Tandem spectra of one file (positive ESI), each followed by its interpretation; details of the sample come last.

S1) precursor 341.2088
strong (>30%): 323.1982 [C20H28NaO2+ (loss of H2O)] 341.2090 [C20H30NaO3+ precursor]
medium (5-30%): 324.2015
weak (<5%): 173.1326 [C13H17+]
Which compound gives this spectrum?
Ion C20H30NaO3+, likely [M+Na]+ of C20H30O3; structure open. Retention 5.2 min.
Ranked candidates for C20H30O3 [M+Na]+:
- 12-Hydroxyabietic acid, CC(C)C1=CC2=CCC3C(C)(C(=O)O)CCCC3(C)C2CC1O (0.06)
- (Ent-7alpha)-7-Hydroxy-8(14),15-pimaradien-19-oic acid, C=CC1(C)C=C2C(O)CC3C(C)(C(=O)O)CCCC3(C)C2CC1 (0.06)
- other (0.88)

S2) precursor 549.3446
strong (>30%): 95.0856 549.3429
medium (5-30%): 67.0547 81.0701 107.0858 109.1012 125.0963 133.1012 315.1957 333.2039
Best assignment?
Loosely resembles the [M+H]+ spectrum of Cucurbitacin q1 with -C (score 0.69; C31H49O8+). Formula candidates: C31H49O8+ (score 0.22, explains 100%). By mass alone: 133.1012 C10H13+, 109.1012 C8H13+, 107.0858 C8H11+, 95.0856 C7H11+, 81.0701 C6H9+, 67.0547 C5H7+. Retention 5.2 min.

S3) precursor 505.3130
strong (>30%): 211.0944 [C9H16NaO4+] 317.2091 505.3136 [C27H46NaO7+ precursor]
medium (5-30%): 67.0547 [C5H7+] 81.0701 [C6H9+] 95.0856 [C7H11+] 109.1013 [C8H13+] 195.0995 [C9H16NaO3+] 250.1174 299.2003 [C18H28NaO2+]
Annotation?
Ion C27H46NaO7+, likely [M+Na]+ of C27H46O7; structure open. Retention 5.3 min.

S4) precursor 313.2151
strong (>30%): 67.0546 [C5H7+] 81.0701 [C6H9+] 95.0856 [C7H11+] 119.0856 [C9H11+] 121.1012 [C9H13+] 185.0962 [C13H13O+] 253.1950 [C19H25+ (loss of C2H4O2)] 277.2161 279.2315 295.2261
What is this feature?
Ion formula probably C21H29O2+. A better scan would help confirm this. Retention 5.4 min.

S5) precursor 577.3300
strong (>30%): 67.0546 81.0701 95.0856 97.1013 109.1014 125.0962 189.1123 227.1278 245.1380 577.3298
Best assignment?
Formula candidates: C39H45O4+ (score 0.27, explains 94%). By mass alone: 109.1014 C8H13+, 97.1013 C7H13+, 95.0856 C7H11+, 81.0701 C6H9+, 67.0546 C5H7+. Retention 5.4 min.

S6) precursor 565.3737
strong (>30%): 565.3723 [C30H54NaO8+ precursor]
medium (5-30%): 95.0855 [C7H11+] 109.1013 [C8H13+] 211.0943 [C9H16NaO4+] 263.0677 267.1203 [C12H20NaO5+] 282.2781 310.3096 547.3606 [C30H52NaO7+ (loss of H2O)] 548.3633
Identity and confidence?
Ion formula probably C30H54NaO8+. Retention 5.4 min.

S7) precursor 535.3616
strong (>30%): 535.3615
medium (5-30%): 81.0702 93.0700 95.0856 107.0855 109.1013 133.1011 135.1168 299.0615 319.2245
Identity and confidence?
By mass alone: 135.1168 C10H15+, 133.1011 C10H13+, 109.1013 C8H13+, 107.0855 C8H11+, 95.0856 C7H11+, 93.0700 C7H9+, 81.0702 C6H9+. Retention 5.5 min.

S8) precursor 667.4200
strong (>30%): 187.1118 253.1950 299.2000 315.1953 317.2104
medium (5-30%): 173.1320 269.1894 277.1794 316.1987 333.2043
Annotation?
Formula candidates: C40H59O8+ (score 0.16, explains 95%). Retention 5.5 min.

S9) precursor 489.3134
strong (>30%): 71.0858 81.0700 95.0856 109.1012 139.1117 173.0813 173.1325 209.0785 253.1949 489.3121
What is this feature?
By mass alone: 173.1325 C13H17+, 109.1012 C8H13+, 95.0856 C7H11+, 81.0700 C6H9+, 71.0858 C5H11+. Retention 5.5 min.

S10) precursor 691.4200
strong (>30%): 357.2039 373.1985
medium (5-30%): 81.0700 [C6H9+] 95.0855 [C7H11+] 107.0854 [C8H11+] 109.1013 [C8H13+] 339.1931 [C20H28NaO3+] 341.2088 358.2075 374.2015
Best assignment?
Ion formula probably C40H60NaO8+. Retention 5.6 min.

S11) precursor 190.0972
strong (>30%): 107.0605 [C6H7N2+ (loss of C4H5NO)] 125.0710 [C6H9N2O+ (loss of C4H3N)] 190.0971 [C10H12N3O+ precursor]
medium (5-30%): 84.0446 [C4H6NO+] 87.0191 104.0456 130.0248 148.0872 [C8H10N3+ (loss of C2H2O)] 149.0821 150.0547
What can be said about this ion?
Ion C10H12N3O+, likely [M+H]+ of C10H11N3O; structure open. A better scan would help confirm this. Retention 5.8 min.
Ranked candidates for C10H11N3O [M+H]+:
- Cc1cc(C)n2c(=O)cc(C)nc2n1 (in silico) (0.18)
- other (0.82)

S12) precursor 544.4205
strong (>30%): 97.1013 [C7H13+] 125.0961 [C8H13O+] 189.1121 [C9H17O4+] 227.1279 [C12H19O4+] 245.1382 [C12H21O5+] 339.2899 [C21H39O3+] 509.3838 [C30H53O6+ (loss of H2O + NH3)]
medium (5-30%): 81.0701 [C6H9+] 83.0858 [C6H11+] 95.0857 [C7H11+]
Identity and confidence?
Ion formula probably C30H58NO7+. Retention 5.8 min.

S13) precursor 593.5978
strong (>30%): 309.3256 [C20H41N2+] 310.3091 [C20H40NO+]
medium (5-30%): 311.3133 327.3369 [C20H43N2O+]
weak (<5%): 328.3401 593.5983 [C38H77N2O2+ precursor]
Annotation?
Likely CCCCCCCCCCCCCCCCCC(=O)NCCNC(=O)CCCCCCCCCCCCCCCCC or a close isomer (C38H76N2O2, [M+H]+). Class: Fatty Acyls. Retention 5.8 min.
Ranked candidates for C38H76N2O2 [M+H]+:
- CCCCCCCCCCCCCCCCCC(=O)NCCNC(=O)CCCCCCCCCCCCCCCCC (0.75)
- other (0.25)

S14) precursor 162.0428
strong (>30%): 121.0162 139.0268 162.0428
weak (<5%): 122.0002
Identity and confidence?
Likely calcium adduct ion: CaC2H10N4O2+. Retention 5.9 min.

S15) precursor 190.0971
strong (>30%): 107.0604 [C6H7N2+ (loss of C4H5NO)] 125.0709 [C6H9N2O+ (loss of C4H3N)] 190.0972 [C10H12N3O+ precursor]
medium (5-30%): 66.0342 [C4H4N+] 84.0445 [C4H6NO+] 104.0454 130.0247 148.0867 [C8H10N3+ (loss of C2H2O)] 149.0823 150.0547
Annotation?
Ion C10H12N3O+, likely [M+H]+ of C10H11N3O; structure open. A better scan would help confirm this. Retention 6.0 min.
Ranked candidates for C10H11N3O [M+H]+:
- Cc1cc(C)n2c(=O)cc(C)nc2n1 (in silico) (0.18)
- other (0.82)

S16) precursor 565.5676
strong (>30%): 281.2947 [C18H37N2+] 282.2782 [C18H36NO+] 309.3263 [C20H41N2+] 310.3093 [C20H40NO+]
medium (5-30%): 283.2825 299.3046 [C18H39N2O+] 311.3136 327.3367 [C20H43N2O+] 328.3400 565.5671 [C36H73N2O2+ precursor]
Best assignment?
Likely N-[2-(hexadecanoylamino)ethyl]octadecanamide, CCCCCCCCCCCCCCCCCC(=O)NCCNC(=O)CCCCCCCCCCCCCCC or a close isomer (C36H72N2O2, [M+H]+). Class: Fatty Acyls. Retention 6.0 min.
Ranked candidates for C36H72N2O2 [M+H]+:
- N-[2-(hexadecanoylamino)ethyl]octadecanamide, CCCCCCCCCCCCCCCCCC(=O)NCCNC(=O)CCCCCCCCCCCCCCC (0.73)
- other (0.27)

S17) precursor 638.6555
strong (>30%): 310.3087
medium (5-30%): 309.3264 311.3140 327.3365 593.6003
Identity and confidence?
Formula candidates: C40H84N3O2+ (score 0.11, explains 59%). Losses from the precursor: C2H7N to 593.6003. Retention 6.0 min.

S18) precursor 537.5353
strong (>30%): 282.2781 [C18H36NO+]
medium (5-30%): 281.2946 [C18H37N2+] 283.2819 299.3053 [C18H39N2O+] 537.5356 [C34H69N2O2+ precursor]
weak (<5%): 299.0613 300.3077
Best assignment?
[M+H]+ of C34H68N2O2; a weak lead is N-[2-(hexadecanoylamino)ethyl]hexadecanamide, CCCCCCCCCCCCCCCC(=O)NCCNC(=O)CCCCCCCCCCCCCCC or something close to it. Class: Fatty Acyls. Retention 6.0 min.
Ranked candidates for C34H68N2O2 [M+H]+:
- N-[2-(hexadecanoylamino)ethyl]hexadecanamide, CCCCCCCCCCCCCCCC(=O)NCCNC(=O)CCCCCCCCCCCCCCC (0.68)
- other (0.32)

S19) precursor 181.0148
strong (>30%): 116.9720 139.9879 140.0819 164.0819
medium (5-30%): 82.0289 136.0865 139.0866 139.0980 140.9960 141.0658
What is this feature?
Likely nickel adduct ion: NiC6H9N3+. Retention 6.0 min.

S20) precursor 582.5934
strong (>30%): 281.2948 [C18H37N2+] 282.2782 [C18H36NO+]
medium (5-30%): 283.2820 299.3050 [C18H39N2O+] 537.5358 [C34H69N2O2+ (loss of C2H7N)] 538.5394
weak (<5%): 300.3083
What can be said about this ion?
Likely N-[2-(hexadecanoylamino)ethyl]octadecanamide, CCCCCCCCCCCCCCCCCC(=O)NCCNC(=O)CCCCCCCCCCCCCCC or a close isomer (C36H72N2O2, [M+NH4]+). Retention 6.0 min.
Ranked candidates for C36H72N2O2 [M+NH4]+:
- N-[2-(hexadecanoylamino)ethyl]octadecanamide, CCCCCCCCCCCCCCCCCC(=O)NCCNC(=O)CCCCCCCCCCCCCCC (0.72)
- other (0.28)

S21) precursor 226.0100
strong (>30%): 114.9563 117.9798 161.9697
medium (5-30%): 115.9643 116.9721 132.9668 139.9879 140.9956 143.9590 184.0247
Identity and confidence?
Likely inorganic or metal-containing ion. Retention 6.1 min.

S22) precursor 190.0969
strong (>30%): 107.0605 [C6H7N2+ (loss of C4H5NO)] 125.0711 [C6H9N2O+ (loss of C4H3N)] 190.0973 [C10H12N3O+ precursor]
medium (5-30%): 84.0445 [C4H6NO+] 87.0191 104.0454 130.0247 148.0868 [C8H10N3+ (loss of C2H2O)] 149.0820 150.0661 [C7H8N3O+ (loss of C3H4)]
What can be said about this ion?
Ion C10H12N3O+, likely [M+H]+ of C10H11N3O; structure open. A better scan would help confirm this. Retention 6.1 min.
Ranked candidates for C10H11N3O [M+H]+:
- Cc1cc(C)n2c(=O)cc(C)nc2n1 (in silico) (0.18)
- other (0.82)

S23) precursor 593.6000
strong (>30%): 309.3262 [C20H41N2+] 310.3092 [C20H40NO+]
medium (5-30%): 311.3124 327.3361 [C20H43N2O+]
What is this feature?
Likely CCCCCCCCCCCCCCCCCC(=O)NCCNC(=O)CCCCCCCCCCCCCCCCC or a close isomer (C38H76N2O2, [M+H]+). Class: Fatty Acyls. Retention 6.2 min.
Ranked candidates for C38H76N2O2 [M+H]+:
- CCCCCCCCCCCCCCCCCC(=O)NCCNC(=O)CCCCCCCCCCCCCCCCC (0.75)
- other (0.25)

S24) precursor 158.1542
strong (>30%): 100.0757 [C5H10NO+ (loss of C4H10)] 158.1542 [C9H20NO+ precursor]
medium (5-30%): 98.0601 99.0807 [C6H11O+ (loss of C3H9N)] 102.0914 [C5H12NO+ (loss of C4H8)] 115.0863 115.9642 117.9591
weak (<5%): 57.0703 [C4H9+] 60.0450 [C2H6NO+ (loss of C7H14)]
Best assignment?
Ion C9H20NO+, likely [M+H]+ of C9H19NO; structure open. Retention 6.2 min.
Ranked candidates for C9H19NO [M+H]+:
- N,N-dibutylformamide, CCCCN(C=O)CCCC (0.08)
- N-heptylacetamide, CCCCCCCNC(C)=O (0.05)
- 3-methyl-N-propylpentanamide, CCCNC(=O)CC(C)CC (0.05)
- other (0.82)

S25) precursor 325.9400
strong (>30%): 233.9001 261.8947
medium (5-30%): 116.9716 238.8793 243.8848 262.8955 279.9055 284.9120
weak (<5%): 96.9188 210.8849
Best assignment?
Likely inorganic or metal-containing ion. Retention 6.2 min.

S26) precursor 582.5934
strong (>30%): 281.2950 [C18H37N2+] 282.2781 [C18H36NO+] 299.3052 [C18H39N2O+]
medium (5-30%): 283.2827 300.3083 537.5359 [C34H69N2O2+ (loss of C2H7N)] 538.5386
Best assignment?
Likely N-[2-(hexadecanoylamino)ethyl]octadecanamide, CCCCCCCCCCCCCCCCCC(=O)NCCNC(=O)CCCCCCCCCCCCCCC or a close isomer (C36H72N2O2, [M+NH4]+). Retention 6.2 min.
Ranked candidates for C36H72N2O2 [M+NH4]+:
- N-[2-(hexadecanoylamino)ethyl]octadecanamide, CCCCCCCCCCCCCCCCCC(=O)NCCNC(=O)CCCCCCCCCCCCCCC (0.72)
- other (0.28)

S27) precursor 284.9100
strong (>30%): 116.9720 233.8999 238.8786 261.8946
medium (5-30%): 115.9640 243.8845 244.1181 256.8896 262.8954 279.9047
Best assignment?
Likely inorganic or metal-containing ion. Retention 6.3 min.

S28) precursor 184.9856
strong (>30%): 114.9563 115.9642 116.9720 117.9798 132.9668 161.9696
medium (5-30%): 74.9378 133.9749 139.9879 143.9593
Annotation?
Likely inorganic or metal-containing ion. Retention 6.3 min.

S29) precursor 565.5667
strong (>30%): 281.2950 [C18H37N2+] 282.2778 [C18H36NO+] 309.3255 [C20H41N2+] 310.3090 [C20H40NO+]
medium (5-30%): 283.2823 299.3046 [C18H39N2O+] 311.3132 327.3372 [C20H43N2O+] 565.5674 [C36H73N2O2+ precursor]
What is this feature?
Likely N-[2-(hexadecanoylamino)ethyl]octadecanamide, CCCCCCCCCCCCCCCCCC(=O)NCCNC(=O)CCCCCCCCCCCCCCC or a close isomer (C36H72N2O2, [M+H]+). Class: Fatty Acyls. Retention 6.3 min.
Ranked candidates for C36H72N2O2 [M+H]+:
- N-[2-(hexadecanoylamino)ethyl]octadecanamide, CCCCCCCCCCCCCCCCCC(=O)NCCNC(=O)CCCCCCCCCCCCCCC (0.73)
- other (0.27)

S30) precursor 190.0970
strong (>30%): 107.0604 [C6H7N2+ (loss of C4H5NO)] 125.0710 [C6H9N2O+ (loss of C4H3N)] 190.0971 [C10H12N3O+ precursor]
medium (5-30%): 84.0446 [C4H6NO+] 87.0189 104.0455 121.9734 130.0248 148.0868 [C8H10N3+ (loss of C2H2O)] 149.0821
Identity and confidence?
Ion C10H12N3O+, likely [M+H]+ of C10H11N3O; structure open. Retention 6.3 min.
Ranked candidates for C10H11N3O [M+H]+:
- Cc1cc(C)n2c(=O)cc(C)nc2n1 (in silico) (0.20)
- other (0.80)

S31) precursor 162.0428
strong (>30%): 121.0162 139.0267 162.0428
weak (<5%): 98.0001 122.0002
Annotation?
Likely calcium adduct ion: CaC2H10N4O2+. Retention 6.3 min.

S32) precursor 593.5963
strong (>30%): 309.3257 [C20H41N2+] 310.3093 [C20H40NO+]
medium (5-30%): 311.3134 327.3372 [C20H43N2O+]
weak (<5%): 183.9952 352.2183 443.9624 560.1545
Identity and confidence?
Likely CCCCCCCCCCCCCCCCCC(=O)NCCNC(=O)CCCCCCCCCCCCCCCCC or a close isomer (C38H76N2O2, [M+H]+). Class: Fatty Acyls. Retention 6.3 min.
Ranked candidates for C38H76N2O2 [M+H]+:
- CCCCCCCCCCCCCCCCCC(=O)NCCNC(=O)CCCCCCCCCCCCCCCCC (0.74)
- other (0.26)

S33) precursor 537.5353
strong (>30%): 281.2948 [C18H37N2+] 282.2780 [C18H36NO+]
medium (5-30%): 283.2821 299.3049 [C18H39N2O+] 300.3081 537.5363 [C34H69N2O2+ precursor]
weak (<5%): 299.0623
Which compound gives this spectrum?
[M+H]+ of C34H68N2O2; a weak lead is N-[2-(hexadecanoylamino)ethyl]hexadecanamide, CCCCCCCCCCCCCCCC(=O)NCCNC(=O)CCCCCCCCCCCCCCC or something close to it. Class: Fatty Acyls. Retention 6.4 min.
Ranked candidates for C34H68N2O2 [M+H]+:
- N-[2-(hexadecanoylamino)ethyl]hexadecanamide, CCCCCCCCCCCCCCCC(=O)NCCNC(=O)CCCCCCCCCCCCCCC (0.68)
- other (0.32)

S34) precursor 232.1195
strong (>30%): 83.0605 [C4H7N2+] 150.0663 [C7H8N3O+ (loss of C4H6N2)] 232.1200 [C11H14N5O+ precursor]
medium (5-30%): 107.0604 [C6H7N2+] 130.0248 148.0870 [C8H10N3+ (loss of C3H4N2O)] 151.0707 173.0306 190.0969 [C10H12N3O+ (loss of CH2N2)]
weak (<5%): 87.0189
Annotation?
Ion C11H14N5O+, likely [M+H]+ of C11H13N5O; structure open. Retention 6.4 min.

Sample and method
Instrument: Q Exactive
Study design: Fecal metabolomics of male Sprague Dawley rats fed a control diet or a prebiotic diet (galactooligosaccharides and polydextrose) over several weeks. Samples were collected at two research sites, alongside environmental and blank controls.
Material: bedding
Run type: medium control
Title: ONR RatStudy
MassIVE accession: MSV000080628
